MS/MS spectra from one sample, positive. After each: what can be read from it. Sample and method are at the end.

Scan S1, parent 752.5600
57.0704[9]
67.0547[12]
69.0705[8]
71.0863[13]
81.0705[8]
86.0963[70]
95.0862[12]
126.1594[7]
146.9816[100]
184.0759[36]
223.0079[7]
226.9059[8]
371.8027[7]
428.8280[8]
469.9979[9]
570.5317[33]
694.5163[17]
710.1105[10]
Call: Best ion formula, uncertain: C43H79NO7P+. This scan alone may not settle the call. Eluted at 6.0 min.
Peak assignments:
m/z 57.0704 C4H9+
m/z 67.0547 C5H7+
m/z 69.0705 C5H9+
m/z 71.0863 C5H11+
m/z 81.0705 C6H9+
m/z 86.0963 C5H12N+
m/z 95.0862 C7H11+
m/z 184.0759 C12H10NO+
m/z 694.5163 C40H73NO6P+ loss of C3H6O

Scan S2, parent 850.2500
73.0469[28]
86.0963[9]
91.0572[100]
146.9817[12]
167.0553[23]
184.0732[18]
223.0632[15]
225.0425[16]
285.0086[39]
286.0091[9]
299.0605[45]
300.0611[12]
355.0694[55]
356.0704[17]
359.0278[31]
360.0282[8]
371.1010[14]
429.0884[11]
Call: Likely siloxane background ion. Eluted at 6.1 min.

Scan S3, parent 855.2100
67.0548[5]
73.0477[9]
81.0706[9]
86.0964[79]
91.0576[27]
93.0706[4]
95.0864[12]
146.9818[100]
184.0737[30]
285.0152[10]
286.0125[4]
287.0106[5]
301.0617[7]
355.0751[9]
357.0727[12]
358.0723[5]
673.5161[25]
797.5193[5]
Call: No confident match or formula. Eluted at 6.1 min.

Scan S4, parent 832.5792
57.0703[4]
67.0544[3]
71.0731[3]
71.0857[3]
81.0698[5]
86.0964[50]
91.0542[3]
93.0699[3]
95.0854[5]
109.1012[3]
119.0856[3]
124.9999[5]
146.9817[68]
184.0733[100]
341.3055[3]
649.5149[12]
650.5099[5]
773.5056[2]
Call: Best ion formula, uncertain: C46H84NNaO8P+. Likely class: Glycerophospholipids. Eluted at 6.1 min.
Peak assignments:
m/z 57.0703 C4H9+
m/z 81.0698 C6H9+
m/z 86.0964 C5H12N+
m/z 95.0854 C7H11+
m/z 146.9817 C2H5NaO4P+

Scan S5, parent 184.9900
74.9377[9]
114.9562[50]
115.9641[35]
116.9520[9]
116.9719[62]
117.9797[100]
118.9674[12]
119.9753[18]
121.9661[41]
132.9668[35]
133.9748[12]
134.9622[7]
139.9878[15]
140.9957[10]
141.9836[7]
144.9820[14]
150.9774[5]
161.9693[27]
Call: Likely inorganic or metal-containing ion. Eluted at 6.1 min.

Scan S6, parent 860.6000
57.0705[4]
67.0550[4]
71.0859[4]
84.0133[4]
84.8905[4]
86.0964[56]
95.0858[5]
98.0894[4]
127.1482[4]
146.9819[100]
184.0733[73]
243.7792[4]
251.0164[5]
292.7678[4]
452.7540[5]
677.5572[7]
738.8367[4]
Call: Best ion formula, uncertain: C46H87NO11P+. Eluted at 6.1 min.
Peak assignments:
m/z 86.0964 C5H12N+
m/z 95.0858 C7H11+
m/z 184.0733 C5H15NO4P+

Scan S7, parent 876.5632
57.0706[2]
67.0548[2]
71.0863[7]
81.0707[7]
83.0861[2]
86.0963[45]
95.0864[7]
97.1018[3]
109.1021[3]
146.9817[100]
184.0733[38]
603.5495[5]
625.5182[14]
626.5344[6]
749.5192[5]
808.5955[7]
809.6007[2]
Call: No annotation. Eluted at 6.2 min.

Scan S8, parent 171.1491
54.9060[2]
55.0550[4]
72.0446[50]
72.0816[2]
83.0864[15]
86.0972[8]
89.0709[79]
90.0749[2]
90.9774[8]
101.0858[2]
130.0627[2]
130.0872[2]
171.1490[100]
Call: Likely formula C9H18N2O ([M+H]+, ion C9H19N2O+). Eluted at 6.2 min.
Peak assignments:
m/z 55.0550 C4H7+
m/z 72.0446 C3H6NO+ loss of C6H13N
m/z 83.0864 C6H11+ loss of C3H8N2O
m/z 86.0972 C5H12N+ loss of C4H7NO
m/z 89.0709 C3H9N2O+ loss of C6H10
m/z 171.1490 C9H19N2O+ precursor
Candidates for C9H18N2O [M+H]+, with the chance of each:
3-Cyclohexyl-1,1-dimethylurea, CN(C)C(=O)NC1CCCCC1 0.27
not listed 0.73

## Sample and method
Mass spectrometer: Q Exactive
Study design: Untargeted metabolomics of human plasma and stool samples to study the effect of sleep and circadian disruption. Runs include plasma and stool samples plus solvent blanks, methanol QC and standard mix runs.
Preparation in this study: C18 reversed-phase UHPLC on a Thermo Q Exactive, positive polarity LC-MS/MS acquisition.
Method: C18 RP-UHPLC, positive mode, Q Exactive
Run type: pooled QC
Title: ONR HumanStudy
Tags: Sleep
Accession: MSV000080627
